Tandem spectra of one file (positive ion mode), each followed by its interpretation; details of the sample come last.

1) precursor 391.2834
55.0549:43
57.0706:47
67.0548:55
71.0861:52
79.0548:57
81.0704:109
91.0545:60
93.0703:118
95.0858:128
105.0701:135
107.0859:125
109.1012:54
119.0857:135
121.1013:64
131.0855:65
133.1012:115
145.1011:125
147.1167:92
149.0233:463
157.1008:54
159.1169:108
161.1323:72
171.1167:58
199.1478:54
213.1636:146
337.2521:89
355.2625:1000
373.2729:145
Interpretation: [M+H]+ of C24H38O4; probably 12-Ketolithocholic acid, CC(CCC(=O)O)C1CCC2C3CCC4CC(O)CCC4(C)C3CC(=O)C12C or a near isomer. Likely class: Steroids and steroid derivatives. tR 2.7 min.
Chance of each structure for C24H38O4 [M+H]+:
- 12-Ketolithocholic acid, CC(CCC(=O)O)C1CCC2C3CCC4CC(O)CCC4(C)C3CC(=O)C12C: 0.28
- 3beta-Hydroxy-11-oxo-5beta-cholan-24-oic Acid, CC(CCC(=O)O)C1CCC2C3CCC4CC(O)CCC4(C)C3C(=O)CC12C: 0.12
- 3alpha,7beta-Dihydroxy-5beta-chol-22-en-24-oic Acid, CC(C=CC(=O)O)C1CCC2C3C(O)CC4CC(O)CCC4(C)C3CCC12C: 0.06
- 7beta-Hydroxy-12-oxo-5beta-cholan-24-oic Acid, CC(CCC(=O)O)C1CCC2C3C(O)CC4CCCCC4(C)C3CC(=O)C12C: 0.05
- other: 0.49
Peaks:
- 373.2729 C24H37O3+ (H2O lost)
- 355.2625 C24H35O2+ (2 H2O lost)
- 337.2521 C24H33O+ (3 H2O lost)
- 213.1636 C16H21+ (C8H18O4 lost)
- 199.1478 C15H19+ (C9H20O4 lost)
- 171.1167 C13H15+
- 161.1323 C12H17+
- 159.1169 C12H15+
- 157.1008 C12H13+
- 149.0233 C8H5O3+
- 147.1167 C11H15+
- 145.1011 C11H13+
- 133.1012 C10H13+
- 131.0855 C10H11+
- 121.1013 C9H13+
- 119.0857 C9H11+
- 109.1012 C8H13+
- 107.0859 C8H11+
- 105.0701 C8H9+
- 95.0858 C7H11+
- 93.0703 C7H9+
- 91.0545 C7H7+
- 81.0704 C6H9+
- 79.0548 C6H7+
- 71.0861 C5H11+
- 67.0548 C5H7+
- 57.0706 C4H9+
- 55.0549 C4H7+

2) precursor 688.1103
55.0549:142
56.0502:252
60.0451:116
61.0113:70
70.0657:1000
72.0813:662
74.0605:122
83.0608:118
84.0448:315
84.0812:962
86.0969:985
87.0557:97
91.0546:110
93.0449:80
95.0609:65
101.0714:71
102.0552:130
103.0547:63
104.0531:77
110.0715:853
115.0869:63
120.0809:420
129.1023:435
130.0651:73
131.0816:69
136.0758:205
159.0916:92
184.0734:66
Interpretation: Tentative formulas, best first: C26H30N3O15S2+ (100% of fragment height). The first would be C26H29N3O15S2 as [M+H]+. If C26H30N3O15S2+: assigned ions: 159.0916 C10H11N2+, 136.0758 C8H10NO+, 131.0816 C5H11N2O2+, 130.0651 C9H8N+, 129.1023 C6H13N2O+, 120.0809 C8H10N+, 115.0869 C5H11N2O+, 110.0715 C5H8N3+, 104.0531 C4H10NS+, 103.0547 C8H7+, 102.0552 C4H8NO2+, 101.0714 C4H9N2O+, 95.0609 C5H7N2+, 93.0449 C5H5N2+, 91.0546 C7H7+, 87.0557 C3H7N2O+, 86.0969 C5H12N+, 84.0812 C5H10N+, 84.0448 C4H6NO+, 83.0608 C4H7N2+, 74.0605 C3H8NO+, 72.0813 C4H10N+, 70.0657 C4H8N+, 61.0113 C2H5S+, 60.0451 C2H6NO+, 56.0502 C3H6N+, 55.0549 C4H7+. tR 2.7 min.

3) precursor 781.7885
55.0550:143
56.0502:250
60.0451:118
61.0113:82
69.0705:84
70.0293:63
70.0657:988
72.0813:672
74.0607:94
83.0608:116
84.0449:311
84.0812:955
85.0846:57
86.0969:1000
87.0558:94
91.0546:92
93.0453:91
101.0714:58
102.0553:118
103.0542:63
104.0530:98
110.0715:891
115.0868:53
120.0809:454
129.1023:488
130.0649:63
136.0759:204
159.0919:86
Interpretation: Small ions: 159.0919 C10H11N2+, 136.0759 C8H10NO+, 130.0649 C9H8N+, 120.0809 C8H10N+, 115.0868 C5H11N2O+, 110.0715 C5H8N3+, 103.0542 C8H7+, 102.0553 C4H8NO2+, 101.0714 C4H9N2O+, 93.0453 C5H5N2+, 91.0546 C7H7+, 87.0558 C3H7N2O+, 86.0969 C5H12N+, 84.0812 C5H10N+, 84.0449 C4H6NO+, 83.0608 C4H7N2+, 74.0607 C3H8NO+, 72.0813 C4H10N+, 70.0657 C4H8N+, 70.0293 C3H4NO+, 69.0705 C5H9+, 60.0451 C2H6NO+, 56.0502 C3H6N+, 55.0550 C4H7+. Commonly read as 136.0759 (tyrosine immonium), 120.0809 (phenylalanine immonium), 110.0715 (histidine immonium), though other structures fit. tR 2.8 min.

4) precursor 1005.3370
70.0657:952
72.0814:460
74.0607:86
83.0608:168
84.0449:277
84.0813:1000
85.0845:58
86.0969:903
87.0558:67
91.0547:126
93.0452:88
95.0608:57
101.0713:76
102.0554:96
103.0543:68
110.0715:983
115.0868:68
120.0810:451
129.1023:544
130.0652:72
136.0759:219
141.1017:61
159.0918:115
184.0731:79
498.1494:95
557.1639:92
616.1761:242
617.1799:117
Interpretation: Small ions: 159.0918 C10H11N2+, 136.0759 C8H10NO+, 130.0652 C9H8N+, 120.0810 C8H10N+, 115.0868 C5H11N2O+, 110.0715 C5H8N3+, 103.0543 C8H7+, 102.0554 C4H8NO2+, 101.0713 C4H9N2O+, 95.0608 C5H7N2+, 93.0452 C5H5N2+, 91.0547 C7H7+, 87.0558 C3H7N2O+, 86.0969 C5H12N+, 84.0813 C5H10N+, 84.0449 C4H6NO+, 83.0608 C4H7N2+, 74.0607 C3H8NO+, 72.0814 C4H10N+, 70.0657 C4H8N+. Commonly read as 136.0759 (tyrosine immonium), 120.0810 (phenylalanine immonium), 110.0715 (histidine immonium), though other structures fit. tR 2.8 min.

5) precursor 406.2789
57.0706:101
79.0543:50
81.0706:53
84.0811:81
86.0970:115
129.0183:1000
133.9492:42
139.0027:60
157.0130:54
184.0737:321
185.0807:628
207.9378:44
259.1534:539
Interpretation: Small ions: 86.0970 C5H12N+, 84.0811 C5H10N+, 81.0706 C6H9+, 57.0706 C4H9+. tR 3.0 min.

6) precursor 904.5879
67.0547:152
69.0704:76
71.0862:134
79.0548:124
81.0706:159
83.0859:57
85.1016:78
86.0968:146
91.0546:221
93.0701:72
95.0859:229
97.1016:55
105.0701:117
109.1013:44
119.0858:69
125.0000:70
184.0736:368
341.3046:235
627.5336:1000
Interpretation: Best ion formula, uncertain: C47H87NO13P+. tR 3.6 min.
Peaks:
- 627.5336 C41H71O4+
- 341.3046 C21H41O3+
- 184.0736 C5H15NO4P+
- 125.0000 C2H6O4P+
- 119.0858 C9H11+
- 109.1013 C8H13+
- 105.0701 C8H9+
- 97.1016 C7H13+
- 95.0859 C7H11+
- 93.0701 C7H9+
- 91.0546 C7H7+
- 86.0968 C5H12N+
- 85.1016 C6H13+
- 83.0859 C6H11+
- 81.0706 C6H9+
- 79.0548 C6H7+
- 71.0862 C5H11+
- 69.0704 C5H9+
- 67.0547 C5H7+

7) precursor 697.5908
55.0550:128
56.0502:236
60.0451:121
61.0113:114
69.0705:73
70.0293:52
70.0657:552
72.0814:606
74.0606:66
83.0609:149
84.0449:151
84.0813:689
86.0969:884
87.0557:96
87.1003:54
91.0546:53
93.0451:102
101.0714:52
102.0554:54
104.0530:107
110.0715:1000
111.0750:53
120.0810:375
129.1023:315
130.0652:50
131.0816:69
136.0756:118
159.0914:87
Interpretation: Small ions: 159.0914 C10H11N2+, 131.0816 C5H11N2O2+, 130.0652 C9H8N+, 120.0810 C8H10N+, 110.0715 C5H8N3+, 102.0554 C4H8NO2+, 101.0714 C4H9N2O+, 93.0451 C5H5N2+, 91.0546 C7H7+, 87.0557 C3H7N2O+, 86.0969 C5H12N+, 84.0813 C5H10N+, 84.0449 C4H6NO+, 83.0609 C4H7N2+, 74.0606 C3H8NO+, 72.0814 C4H10N+, 70.0657 C4H8N+, 70.0293 C3H4NO+, 69.0705 C5H9+, 60.0451 C2H6NO+, 56.0502 C3H6N+, 55.0550 C4H7+. Commonly read as 120.0810 (phenylalanine immonium), 110.0715 (histidine immonium), 86.0969 (leucine or isoleucine immonium), though other structures fit. tR 5.8 min.

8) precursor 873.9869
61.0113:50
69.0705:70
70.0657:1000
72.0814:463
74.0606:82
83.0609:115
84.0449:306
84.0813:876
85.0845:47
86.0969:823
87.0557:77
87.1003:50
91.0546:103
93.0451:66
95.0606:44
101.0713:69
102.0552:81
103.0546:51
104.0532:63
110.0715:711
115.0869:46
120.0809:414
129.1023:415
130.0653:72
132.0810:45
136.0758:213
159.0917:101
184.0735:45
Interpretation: Small ions: 159.0917 C10H11N2+, 130.0653 C9H8N+, 120.0809 C8H10N+, 110.0715 C5H8N3+, 103.0546 C8H7+, 102.0552 C4H8NO2+, 101.0713 C4H9N2O+, 93.0451 C5H5N2+, 91.0546 C7H7+, 87.0557 C3H7N2O+, 86.0969 C5H12N+, 84.0813 C5H10N+, 84.0449 C4H6NO+, 83.0609 C4H7N2+, 74.0606 C3H8NO+, 72.0814 C4H10N+, 70.0657 C4H8N+, 69.0705 C5H9+. Commonly read as 120.0809 (phenylalanine immonium), 110.0715 (histidine immonium), 84.0813 (lysine or pipecolate immonium), though other structures fit. tR 5.8 min.

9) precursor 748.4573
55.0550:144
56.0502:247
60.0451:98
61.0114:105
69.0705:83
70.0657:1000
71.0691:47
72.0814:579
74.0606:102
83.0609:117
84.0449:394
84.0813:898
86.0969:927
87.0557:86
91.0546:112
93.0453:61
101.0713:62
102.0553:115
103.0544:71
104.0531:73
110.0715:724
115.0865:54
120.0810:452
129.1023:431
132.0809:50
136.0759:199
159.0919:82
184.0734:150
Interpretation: Small ions: 159.0919 C10H11N2+, 136.0759 C8H10NO+, 132.0809 C9H10N+, 120.0810 C8H10N+, 115.0865 C5H11N2O+, 110.0715 C5H8N3+, 103.0544 C8H7+, 102.0553 C4H8NO2+, 101.0713 C4H9N2O+, 93.0453 C5H5N2+, 91.0546 C7H7+, 87.0557 C3H7N2O+, 86.0969 C5H12N+, 84.0813 C5H10N+, 84.0449 C4H6NO+, 83.0609 C4H7N2+, 74.0606 C3H8NO+, 72.0814 C4H10N+, 70.0657 C4H8N+, 69.0705 C5H9+, 60.0451 C2H6NO+, 56.0502 C3H6N+, 55.0550 C4H7+. Commonly read as 136.0759 (tyrosine immonium), 120.0810 (phenylalanine immonium), 110.0715 (histidine immonium), though other structures fit. tR 5.8 min.

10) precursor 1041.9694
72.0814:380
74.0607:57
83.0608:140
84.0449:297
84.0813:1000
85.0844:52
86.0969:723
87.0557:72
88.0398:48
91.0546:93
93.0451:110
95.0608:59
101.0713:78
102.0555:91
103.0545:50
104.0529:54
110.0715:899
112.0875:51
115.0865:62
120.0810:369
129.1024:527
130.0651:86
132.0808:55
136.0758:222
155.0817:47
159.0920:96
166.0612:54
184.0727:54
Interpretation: Small ions: 159.0920 C10H11N2+, 132.0808 C9H10N+, 130.0651 C9H8N+, 120.0810 C8H10N+, 115.0865 C5H11N2O+, 110.0715 C5H8N3+, 103.0545 C8H7+, 102.0555 C4H8NO2+, 101.0713 C4H9N2O+, 95.0608 C5H7N2+, 93.0451 C5H5N2+, 91.0546 C7H7+, 87.0557 C3H7N2O+, 86.0969 C5H12N+, 84.0813 C5H10N+, 84.0449 C4H6NO+, 83.0608 C4H7N2+, 74.0607 C3H8NO+, 72.0814 C4H10N+. Commonly read as 120.0810 (phenylalanine immonium), 110.0715 (histidine immonium), 84.0813 (lysine or pipecolate immonium), though other structures fit. tR 5.9 min.

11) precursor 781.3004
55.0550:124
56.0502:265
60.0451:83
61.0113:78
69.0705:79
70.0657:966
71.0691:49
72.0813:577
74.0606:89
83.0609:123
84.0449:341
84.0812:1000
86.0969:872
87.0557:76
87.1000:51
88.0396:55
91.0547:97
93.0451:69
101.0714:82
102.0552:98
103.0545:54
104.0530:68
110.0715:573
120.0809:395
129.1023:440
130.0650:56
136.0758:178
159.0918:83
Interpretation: Small ions: 159.0918 C10H11N2+, 130.0650 C9H8N+, 120.0809 C8H10N+, 110.0715 C5H8N3+, 103.0545 C8H7+, 102.0552 C4H8NO2+, 101.0714 C4H9N2O+, 93.0451 C5H5N2+, 91.0547 C7H7+, 88.0396 C3H6NO2+, 87.0557 C3H7N2O+, 86.0969 C5H12N+, 84.0812 C5H10N+, 84.0449 C4H6NO+, 83.0609 C4H7N2+, 74.0606 C3H8NO+, 72.0813 C4H10N+, 70.0657 C4H8N+, 69.0705 C5H9+, 60.0451 C2H6NO+, 56.0502 C3H6N+, 55.0550 C4H7+. Commonly read as 120.0809 (phenylalanine immonium), 110.0715 (histidine immonium), 84.0812 (lysine or pipecolate immonium), though other structures fit. tR 5.9 min.

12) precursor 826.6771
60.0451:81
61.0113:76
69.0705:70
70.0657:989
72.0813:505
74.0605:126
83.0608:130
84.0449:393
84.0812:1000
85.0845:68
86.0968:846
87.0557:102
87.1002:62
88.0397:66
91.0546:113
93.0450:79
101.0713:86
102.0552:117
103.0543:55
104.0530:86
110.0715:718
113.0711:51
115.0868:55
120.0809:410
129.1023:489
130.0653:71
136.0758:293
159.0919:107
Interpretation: Small ions: 159.0919 C10H11N2+, 130.0653 C9H8N+, 120.0809 C8H10N+, 115.0868 C5H11N2O+, 113.0711 C5H9N2O+, 110.0715 C5H8N3+, 103.0543 C8H7+, 102.0552 C4H8NO2+, 101.0713 C4H9N2O+, 93.0450 C5H5N2+, 91.0546 C7H7+, 88.0397 C3H6NO2+, 87.0557 C3H7N2O+, 86.0968 C5H12N+, 84.0812 C5H10N+, 84.0449 C4H6NO+, 83.0608 C4H7N2+, 74.0605 C3H8NO+, 72.0813 C4H10N+, 70.0657 C4H8N+, 69.0705 C5H9+, 60.0451 C2H6NO+. Commonly read as 120.0809 (phenylalanine immonium), 110.0715 (histidine immonium), 86.0968 (leucine or isoleucine immonium), though other structures fit. tR 5.9 min.

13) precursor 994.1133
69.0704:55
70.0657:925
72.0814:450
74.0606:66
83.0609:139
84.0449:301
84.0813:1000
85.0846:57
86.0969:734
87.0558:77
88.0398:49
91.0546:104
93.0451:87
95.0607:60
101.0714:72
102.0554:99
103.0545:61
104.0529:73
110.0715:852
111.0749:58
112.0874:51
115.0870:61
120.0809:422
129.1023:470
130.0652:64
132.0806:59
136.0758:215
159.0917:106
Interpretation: Small ions: 159.0917 C10H11N2+, 132.0806 C9H10N+, 130.0652 C9H8N+, 120.0809 C8H10N+, 115.0870 C5H11N2O+, 112.0874 C5H10N3+, 110.0715 C5H8N3+, 103.0545 C8H7+, 102.0554 C4H8NO2+, 101.0714 C4H9N2O+, 95.0607 C5H7N2+, 93.0451 C5H5N2+, 91.0546 C7H7+, 87.0558 C3H7N2O+, 86.0969 C5H12N+, 84.0813 C5H10N+, 84.0449 C4H6NO+, 83.0609 C4H7N2+, 74.0606 C3H8NO+, 72.0814 C4H10N+, 70.0657 C4H8N+, 69.0704 C5H9+. Commonly read as 120.0809 (phenylalanine immonium), 110.0715 (histidine immonium), 86.0969 (leucine or isoleucine immonium), though other structures fit. tR 6.0 min.

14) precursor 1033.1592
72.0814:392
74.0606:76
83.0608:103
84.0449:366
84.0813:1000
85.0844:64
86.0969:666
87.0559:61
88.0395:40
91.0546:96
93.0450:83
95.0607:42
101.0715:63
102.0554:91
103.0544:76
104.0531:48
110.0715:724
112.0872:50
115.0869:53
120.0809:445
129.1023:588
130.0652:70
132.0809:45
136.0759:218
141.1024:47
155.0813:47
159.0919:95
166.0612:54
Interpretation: Small ions: 159.0919 C10H11N2+, 136.0759 C8H10NO+, 130.0652 C9H8N+, 120.0809 C8H10N+, 115.0869 C5H11N2O+, 110.0715 C5H8N3+, 103.0544 C8H7+, 102.0554 C4H8NO2+, 101.0715 C4H9N2O+, 93.0450 C5H5N2+, 91.0546 C7H7+, 87.0559 C3H7N2O+, 86.0969 C5H12N+, 84.0813 C5H10N+, 84.0449 C4H6NO+, 83.0608 C4H7N2+, 74.0606 C3H8NO+, 72.0814 C4H10N+. Commonly read as 136.0759 (tyrosine immonium), 120.0809 (phenylalanine immonium), 110.0715 (histidine immonium), though other structures fit. tR 6.0 min.

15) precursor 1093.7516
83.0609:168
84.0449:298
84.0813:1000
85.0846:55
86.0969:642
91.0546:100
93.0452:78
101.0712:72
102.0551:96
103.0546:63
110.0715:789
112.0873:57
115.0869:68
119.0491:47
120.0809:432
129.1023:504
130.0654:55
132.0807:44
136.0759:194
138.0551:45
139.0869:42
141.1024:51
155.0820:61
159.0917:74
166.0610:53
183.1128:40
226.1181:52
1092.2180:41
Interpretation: Small ions: 159.0917 C10H11N2+, 155.0820 C7H11N2O2+, 136.0759 C8H10NO+, 130.0654 C9H8N+, 120.0809 C8H10N+, 115.0869 C5H11N2O+, 112.0873 C5H10N3+, 110.0715 C5H8N3+, 103.0546 C8H7+, 102.0551 C4H8NO2+, 101.0712 C4H9N2O+, 93.0452 C5H5N2+, 91.0546 C7H7+, 86.0969 C5H12N+, 84.0813 C5H10N+, 84.0449 C4H6NO+, 83.0609 C4H7N2+. Commonly read as 136.0759 (tyrosine immonium), 120.0809 (phenylalanine immonium), 110.0715 (histidine immonium), though other structures fit. tR 6.0 min.

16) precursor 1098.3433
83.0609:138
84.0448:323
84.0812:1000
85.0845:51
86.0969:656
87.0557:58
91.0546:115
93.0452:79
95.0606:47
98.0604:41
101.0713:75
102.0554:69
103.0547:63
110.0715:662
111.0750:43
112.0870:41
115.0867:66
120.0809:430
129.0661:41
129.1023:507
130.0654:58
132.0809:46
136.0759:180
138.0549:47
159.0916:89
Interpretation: Small ions: 159.0916 C10H11N2+, 130.0654 C9H8N+, 120.0809 C8H10N+, 115.0867 C5H11N2O+, 110.0715 C5H8N3+, 103.0547 C8H7+, 102.0554 C4H8NO2+, 101.0713 C4H9N2O+, 93.0452 C5H5N2+, 91.0546 C7H7+, 87.0557 C3H7N2O+, 86.0969 C5H12N+, 84.0812 C5H10N+, 84.0448 C4H6NO+, 83.0609 C4H7N2+. Commonly read as 120.0809 (phenylalanine immonium), 110.0715 (histidine immonium), 86.0969 (leucine or isoleucine immonium), though other structures fit. tR 6.0 min.

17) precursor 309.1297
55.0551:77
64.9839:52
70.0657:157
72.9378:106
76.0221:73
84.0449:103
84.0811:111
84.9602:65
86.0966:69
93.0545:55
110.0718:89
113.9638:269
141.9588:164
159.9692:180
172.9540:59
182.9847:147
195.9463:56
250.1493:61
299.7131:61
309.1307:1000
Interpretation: Small ions: 93.0545 C3H9O3+, 86.0966 C5H12N+, 84.0811 C5H10N+, 84.0449 C4H6NO+, 70.0657 C4H8N+, 55.0551 C4H7+. Commonly read as 86.0966 (leucine or isoleucine immonium), 84.0811 (lysine or pipecolate immonium), 84.0449 (glutamate or glutamine fragment), though other structures fit. tR 6.0 min.

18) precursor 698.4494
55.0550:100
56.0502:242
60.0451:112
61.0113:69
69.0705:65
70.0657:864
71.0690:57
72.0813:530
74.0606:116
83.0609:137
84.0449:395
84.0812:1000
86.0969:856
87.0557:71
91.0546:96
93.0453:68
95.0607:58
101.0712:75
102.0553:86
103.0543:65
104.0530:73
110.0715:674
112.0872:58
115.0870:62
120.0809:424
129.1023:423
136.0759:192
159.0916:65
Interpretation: Small ions: 159.0916 C10H11N2+, 120.0809 C8H10N+, 115.0870 C5H11N2O+, 112.0872 C5H10N3+, 110.0715 C5H8N3+, 103.0543 C8H7+, 102.0553 C4H8NO2+, 101.0712 C4H9N2O+, 95.0607 C5H7N2+, 93.0453 C5H5N2+, 91.0546 C7H7+, 87.0557 C3H7N2O+, 86.0969 C5H12N+, 84.0812 C5H10N+, 84.0449 C4H6NO+, 83.0609 C4H7N2+, 74.0606 C3H8NO+, 72.0813 C4H10N+, 70.0657 C4H8N+, 69.0705 C5H9+, 60.0451 C2H6NO+, 56.0502 C3H6N+, 55.0550 C4H7+. Commonly read as 120.0809 (phenylalanine immonium), 110.0715 (histidine immonium), 86.0969 (leucine or isoleucine immonium), though other structures fit. tR 6.0 min.

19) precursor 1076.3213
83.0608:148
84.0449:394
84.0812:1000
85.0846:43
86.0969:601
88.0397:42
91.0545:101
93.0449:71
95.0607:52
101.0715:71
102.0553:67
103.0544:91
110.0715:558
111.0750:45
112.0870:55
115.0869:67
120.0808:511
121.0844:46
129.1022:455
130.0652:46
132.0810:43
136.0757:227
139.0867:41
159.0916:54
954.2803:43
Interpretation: Small ions: 159.0916 C10H11N2+, 120.0808 C8H10N+, 115.0869 C5H11N2O+, 112.0870 C5H10N3+, 110.0715 C5H8N3+, 103.0544 C8H7+, 102.0553 C4H8NO2+, 101.0715 C4H9N2O+, 95.0607 C5H7N2+, 93.0449 C5H5N2+, 91.0545 C7H7+, 86.0969 C5H12N+, 84.0812 C5H10N+, 84.0449 C4H6NO+, 83.0608 C4H7N2+. Commonly read as 120.0808 (phenylalanine immonium), 110.0715 (histidine immonium), 86.0969 (leucine or isoleucine immonium), though other structures fit. tR 6.1 min.

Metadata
MS platform: Q Exactive Plus
Run details: run type: pooled QC; method: C8 column, positive mode, Q Exactive Plus
Data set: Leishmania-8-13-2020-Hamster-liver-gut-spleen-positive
